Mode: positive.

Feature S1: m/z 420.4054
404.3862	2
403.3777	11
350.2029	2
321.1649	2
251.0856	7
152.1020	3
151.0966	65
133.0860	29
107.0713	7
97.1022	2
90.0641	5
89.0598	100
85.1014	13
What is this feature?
Tentatively 2-[2-(2-octadecoxyethoxy)ethoxy]ethanol, CCCCCCCCCCCCCCCCCCOCCOCCOCCO or a related isomer (C24H50O4, [M+NH4]+). Likely class: Organooxygen compounds. Estimated probability 0.66. RT 6.3 min.
Fragment ions: 403.3777 C24H51O4+ (NH3 lost); 151.0966 C6H15O4+; 107.0713 C4H11O3+; 85.1014 C6H13+
Chance of each structure for C24H50O4 [M+NH4]+: 2-[2-(2-octadecoxyethoxy)ethoxy]ethanol, CCCCCCCCCCCCCCCCCCOCCOCCOCCO, p=66%; CC(C)CCCCCCCCCCCCCCCOCCOCCOCCO (in silico), p=3%; none of these, p=31%

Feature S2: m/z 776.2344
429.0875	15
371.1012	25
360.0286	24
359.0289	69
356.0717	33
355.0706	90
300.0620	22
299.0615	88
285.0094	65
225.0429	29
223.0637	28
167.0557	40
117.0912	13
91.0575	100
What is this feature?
Likely siloxane background ion. Estimated probability 0.95. RT 6.4 min.

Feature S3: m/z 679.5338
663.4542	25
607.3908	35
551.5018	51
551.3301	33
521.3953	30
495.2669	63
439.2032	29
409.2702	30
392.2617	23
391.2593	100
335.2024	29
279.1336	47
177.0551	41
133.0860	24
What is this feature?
Low-mass fragments fit 133.0860 C6H13O3+. RT 6.3 min.

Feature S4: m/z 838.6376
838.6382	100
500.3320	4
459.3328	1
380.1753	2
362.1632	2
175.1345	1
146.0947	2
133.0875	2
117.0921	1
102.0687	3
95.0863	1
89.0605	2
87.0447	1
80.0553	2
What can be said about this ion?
Tentative composition C46H89NNaO10+. Another ion of the same compound would help confirm this. RT 6.2 min.

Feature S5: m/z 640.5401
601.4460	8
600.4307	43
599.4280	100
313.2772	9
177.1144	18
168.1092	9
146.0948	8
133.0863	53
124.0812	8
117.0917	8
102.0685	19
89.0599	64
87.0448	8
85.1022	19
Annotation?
Low-mass fragments fit 133.0863 C6H13O3+, 117.0917 C6H13O2+, 89.0599 C4H9O2+. RT 6.3 min.

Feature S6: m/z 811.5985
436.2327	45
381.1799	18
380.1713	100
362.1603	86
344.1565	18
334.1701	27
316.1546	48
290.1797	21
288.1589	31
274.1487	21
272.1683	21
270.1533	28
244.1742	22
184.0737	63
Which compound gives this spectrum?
No annotation. RT 6.4 min.

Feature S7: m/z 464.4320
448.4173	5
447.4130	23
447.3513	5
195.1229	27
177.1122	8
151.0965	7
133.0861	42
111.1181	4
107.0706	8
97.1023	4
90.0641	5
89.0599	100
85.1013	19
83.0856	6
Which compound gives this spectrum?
Tentatively 2-[2-[2-(2-octadecoxyethoxy)ethoxy]ethoxy]ethanol, CCCCCCCCCCCCCCCCCCOCCOCCOCCOCCO or a related isomer (C26H54O5, [M+NH4]+). Estimated probability 0.69. RT 6.3 min.
Fragment ions: 195.1229 C8H19O5+; 151.0965 C6H15O4+; 107.0706 C4H11O3+; 85.1013 C6H13+; 83.0856 C6H11+
Chance of each structure for C26H54O5 [M+NH4]+: 2-[2-[2-(2-octadecoxyethoxy)ethoxy]ethoxy]ethanol, CCCCCCCCCCCCCCCCCCOCCOCCOCCOCCO, p=69%; none of these, p=31%

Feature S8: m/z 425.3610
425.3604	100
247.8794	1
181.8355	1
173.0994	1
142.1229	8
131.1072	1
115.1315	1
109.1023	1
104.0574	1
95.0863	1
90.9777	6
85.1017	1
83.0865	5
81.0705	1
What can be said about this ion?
Composition C24H50NaO4+; not identified further. Another ion of the same compound would help confirm this. RT 6.3 min.

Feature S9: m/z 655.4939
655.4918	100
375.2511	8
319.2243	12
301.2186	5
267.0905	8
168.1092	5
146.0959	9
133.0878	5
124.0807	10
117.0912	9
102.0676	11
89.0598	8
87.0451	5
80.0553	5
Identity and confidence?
Tentative composition C39H68NaO6+. RT 6.4 min.

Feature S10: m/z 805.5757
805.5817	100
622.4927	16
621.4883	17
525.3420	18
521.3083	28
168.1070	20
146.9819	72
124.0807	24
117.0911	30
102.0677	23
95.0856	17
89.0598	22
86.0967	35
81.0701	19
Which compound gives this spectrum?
Low-mass fragments fit 117.0911 C6H13O2+, 95.0856 C7H11+, 89.0598 C4H9O2+, 86.0967 C5H12N+, 81.0701 C6H9+. RT 6.2 min.

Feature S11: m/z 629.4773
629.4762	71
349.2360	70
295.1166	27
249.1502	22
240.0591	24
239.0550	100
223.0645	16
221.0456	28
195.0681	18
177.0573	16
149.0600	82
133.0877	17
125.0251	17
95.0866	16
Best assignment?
Composition C37H66NaO6+; not identified further. A better scan would help confirm this. RT 6.4 min.

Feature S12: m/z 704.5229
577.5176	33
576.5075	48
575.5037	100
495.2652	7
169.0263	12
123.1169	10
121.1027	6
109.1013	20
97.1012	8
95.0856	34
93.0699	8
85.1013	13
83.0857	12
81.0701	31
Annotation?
Likely formula C38H71O8P ([M+NH4]+, ion C38H75NO8P+). Estimated probability 0.96. RT 6.2 min.
Fragment ions: 577.5176 C37H69O4+; 575.5037 C37H67O4+; 169.0263 C4H10O5P+; 123.1169 C9H15+; 109.1013 C8H13+; 97.1012 C7H13+; 95.0856 C7H11+; 93.0699 C7H9+; 85.1013 C6H13+; 83.0857 C6H11+; 81.0701 C6H9+
Chance of each structure for C38H71O8P [M+NH4]+: CCCCCC=CCC=CCCCCCCCC(=O)OC(COC(=O)CCCCCCCCCCCCCCC)COP(=O)(O)OC, p=30%; CCCCCC=CCC=CCCCCCCCC(=O)OCC(COP(=O)(O)OC)OC(=O)CCCCCCCCCCCCCCC (in silico), p=4%; none of these, p=66%

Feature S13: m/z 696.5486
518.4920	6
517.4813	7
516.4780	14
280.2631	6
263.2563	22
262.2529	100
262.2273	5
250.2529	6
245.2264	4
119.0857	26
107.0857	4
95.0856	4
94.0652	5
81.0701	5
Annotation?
Low-mass fragments fit 119.0857 C9H11+, 81.0701 C6H9+. RT 6.3 min.

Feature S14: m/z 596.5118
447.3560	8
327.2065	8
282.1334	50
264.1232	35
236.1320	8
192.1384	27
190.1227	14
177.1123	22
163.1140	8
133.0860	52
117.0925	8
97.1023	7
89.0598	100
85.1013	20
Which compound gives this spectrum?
Composition C32H70NO8+; not identified further. Likely class: Organooxygen compounds. A better scan would help confirm this. Estimated probability 0.94. RT 6.3 min.
Fragment ions: 192.1384 C12H18NO+; 190.1227 C12H16NO+; 97.1023 C7H13+; 85.1013 C6H13+

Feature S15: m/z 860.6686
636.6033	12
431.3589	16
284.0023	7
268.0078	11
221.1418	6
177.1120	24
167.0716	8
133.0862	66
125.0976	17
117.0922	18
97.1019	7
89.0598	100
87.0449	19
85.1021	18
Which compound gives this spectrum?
Tentatively CCCCCCCCCCCCCCCCCCOCCOCCOCCOCCOCCOCCOCCOCCOCCOCCOCCOCCOCCO or a related isomer (C44H90O14, [M+NH4]+). Estimated probability 0.56. RT 6.2 min.
Fragment ions: 177.1120 C8H17O4+; 133.0862 C6H13O3+; 97.1019 C7H13+; 89.0598 C4H9O2+; 87.0449 C4H7O2+; 85.1021 C6H13+
Chance of each structure for C44H90O14 [M+NH4]+: CCCCCCCCCCCCCCCCCCOCCOCCOCCOCCOCCOCCOCCOCCOCCOCCOCCOCCOCCO, p=56%; none of these, p=44%

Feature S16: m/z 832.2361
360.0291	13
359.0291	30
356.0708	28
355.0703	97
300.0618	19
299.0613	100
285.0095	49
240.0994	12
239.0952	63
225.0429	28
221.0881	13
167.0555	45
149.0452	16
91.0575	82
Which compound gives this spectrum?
Likely siloxane background ion. Estimated probability 0.95. RT 6.4 min.

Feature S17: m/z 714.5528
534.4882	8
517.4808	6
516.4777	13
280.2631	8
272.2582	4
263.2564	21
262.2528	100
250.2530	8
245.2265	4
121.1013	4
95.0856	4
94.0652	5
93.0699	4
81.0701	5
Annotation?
A weak lead: HexCer 34:2;O3, C40H75NO9, [M+H]+. Estimated probability 0.52. RT 6.3 min.
Fragment ions: 534.4882 C34H64NO3+; 516.4777 C34H62NO2+; 280.2631 C18H34NO+; 262.2528 C18H32N+; 250.2530 C17H32N+; 245.2265 C18H29+; 121.1013 C9H13+; 95.0856 C7H11+; 94.0652 C6H8N+; 81.0701 C6H9+

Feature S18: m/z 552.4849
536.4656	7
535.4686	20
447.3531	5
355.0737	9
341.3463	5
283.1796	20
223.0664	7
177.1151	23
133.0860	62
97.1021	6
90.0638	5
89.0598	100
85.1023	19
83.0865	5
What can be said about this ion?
Composition C30H66NO7+; not identified further. Likely class: Organooxygen compounds. A better scan would help confirm this. Estimated probability 0.96. RT 6.3 min.
Fragment ions: 97.1021 C7H13+; 83.0865 C6H11+

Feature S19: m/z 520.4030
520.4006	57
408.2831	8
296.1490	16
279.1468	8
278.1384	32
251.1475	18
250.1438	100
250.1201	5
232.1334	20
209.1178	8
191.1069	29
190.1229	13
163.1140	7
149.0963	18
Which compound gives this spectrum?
Formula candidates: C28H58NO5S+ (score 0.14, explains 71%). Low-mass fragments fit 149.0963 C10H13O+. RT 6.3 min.

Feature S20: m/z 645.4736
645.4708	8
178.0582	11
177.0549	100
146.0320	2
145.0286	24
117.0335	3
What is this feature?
Tentative composition C39H65O7+. Estimated probability 0.87. RT 6.4 min.
Fragment ions: 645.4708 C39H65O7+ (precursor); 177.0549 C10H9O3+; 145.0286 C9H5O2+

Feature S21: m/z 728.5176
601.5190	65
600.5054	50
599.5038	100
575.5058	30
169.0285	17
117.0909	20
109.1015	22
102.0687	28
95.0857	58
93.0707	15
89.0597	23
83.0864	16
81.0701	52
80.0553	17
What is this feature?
Tentative composition C36H74NO13+. This spectrum alone may not be enough to confirm it. RT 6.4 min.

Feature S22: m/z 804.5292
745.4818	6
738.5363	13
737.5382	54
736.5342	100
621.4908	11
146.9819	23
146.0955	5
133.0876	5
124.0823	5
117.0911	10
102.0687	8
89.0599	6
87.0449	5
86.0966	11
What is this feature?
Low-mass fragments fit 117.0911 C6H13O2+, 89.0599 C4H9O2+, 86.0966 C5H12N+. RT 6.3 min.

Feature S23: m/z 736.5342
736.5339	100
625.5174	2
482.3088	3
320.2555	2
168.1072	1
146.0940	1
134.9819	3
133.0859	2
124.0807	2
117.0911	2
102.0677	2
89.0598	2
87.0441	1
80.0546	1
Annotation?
Composition C40H75NNaO9+; not identified further. Likely class: Sphingolipids. Estimated probability 0.91. RT 6.3 min.
Fragment ions: 736.5339 C40H75NNaO9+ (precursor); 625.5174 C39H70NaO4+; 482.3088 C24H45NNaO7+; 320.2555 C18H35NNaO2+; 146.0940 C8H13NNa+; 117.0911 C6H13O2+; 87.0441 C4H7O2+

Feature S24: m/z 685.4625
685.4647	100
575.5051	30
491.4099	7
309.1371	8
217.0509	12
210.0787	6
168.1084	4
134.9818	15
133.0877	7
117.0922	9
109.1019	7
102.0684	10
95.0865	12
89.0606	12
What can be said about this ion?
Low-mass fragments fit 109.1019 C8H13+. RT 6.3 min.

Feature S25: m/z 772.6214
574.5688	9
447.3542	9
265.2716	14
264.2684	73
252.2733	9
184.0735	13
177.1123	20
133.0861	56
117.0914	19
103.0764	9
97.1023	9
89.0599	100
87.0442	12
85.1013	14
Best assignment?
Low-mass fragments fit 133.0861 C6H13O3+, 117.0914 C6H13O2+, 89.0599 C4H9O2+, 87.0442 C4H7O2+, 85.1013 C6H13+. RT 6.2 min.

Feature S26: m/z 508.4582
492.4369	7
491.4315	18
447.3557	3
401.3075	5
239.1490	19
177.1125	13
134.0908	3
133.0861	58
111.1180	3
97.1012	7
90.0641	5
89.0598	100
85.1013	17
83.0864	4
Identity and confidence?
Tentatively 2-[2-[2-[2-(2-octadecoxyethoxy)ethoxy]ethoxy]ethoxy]ethanol, CCCCCCCCCCCCCCCCCCOCCOCCOCCOCCOCCO or a related isomer (C28H58O6, [M+NH4]+). Estimated probability 0.59. RT 6.3 min.
Fragment ions: 491.4315 C28H59O6+ (NH3 lost); 239.1490 C10H23O6+; 97.1012 C7H13+; 85.1013 C6H13+
Chance of each structure for C28H58O6 [M+NH4]+: 2-[2-[2-[2-(2-octadecoxyethoxy)ethoxy]ethoxy]ethoxy]ethanol, CCCCCCCCCCCCCCCCCCOCCOCCOCCOCCOCCO, p=59%; none of these, p=41%

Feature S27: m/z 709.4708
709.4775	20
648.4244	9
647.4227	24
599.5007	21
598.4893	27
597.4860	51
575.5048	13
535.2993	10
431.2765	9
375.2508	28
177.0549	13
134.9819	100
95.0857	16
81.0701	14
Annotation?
Low-mass fragments fit 95.0857 C7H11+, 81.0701 C6H9+. RT 6.4 min.

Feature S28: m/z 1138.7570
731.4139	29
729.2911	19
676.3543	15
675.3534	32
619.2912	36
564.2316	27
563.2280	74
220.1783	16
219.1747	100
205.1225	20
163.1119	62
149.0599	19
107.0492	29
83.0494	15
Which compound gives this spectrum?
Tentative composition C69H104NO12+. Estimated probability 0.55. RT 6.3 min.
Fragment ions: 731.4139 C44H59O9+; 729.2911 C41H45O12+; 675.3534 C40H51O9+; 219.1747 C15H23O+; 205.1225 C13H17O2+; 163.1119 C11H15O+; 149.0599 C9H9O2+; 107.0492 C7H7O+; 83.0494 C5H7O+
Chance of each structure for C69H100O12 [M+NH4]+: CC(C)(C)c1cc(CCC(=O)OC(OC(=O)CCc2cc(C(C)(C)C)c(O)c(C(C)(C)C)c2)(OC(=O)CCc2cc(C(C)(C)C)c(O)c(C(C)(C)C)c2)OC(=O)CCc2cc(C(C)(C)C)c(O)c(C(C)(C)C)c2)cc(C(C)(C)C)c1O, p=11%; CC(C)(C)c1cc(CCC(=O)OCC(COC(=O)CCc2cc(C(C)(C)C)c(O)c(C(C)(C)C)c2)(COC(=O)CCc2cc(C(C)(C)C)c(O)c(C(C)(C)C)c2)COC(=O)CCc2cc(C(C)(C)C)c(O)c(C(C)(C)C)c2)ccc1O, p=9%; none of these, p=80%

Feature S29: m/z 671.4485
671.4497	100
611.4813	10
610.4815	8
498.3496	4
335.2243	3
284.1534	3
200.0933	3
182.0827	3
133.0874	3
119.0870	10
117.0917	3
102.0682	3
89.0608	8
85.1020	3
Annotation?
Low-mass fragments fit 117.0917 C6H13O2+. RT 6.2 min.

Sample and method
Species: Zea mays with Bacillus subtilis
Mass spectrometer: Q-Exactive
Preparation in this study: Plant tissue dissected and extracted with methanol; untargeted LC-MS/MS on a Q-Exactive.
Treatment: Bacillus subtilis inoculation
Material: corn plant tissue
Extract: methanol
Study: Corn-Bacillus Interaction V
MassIVE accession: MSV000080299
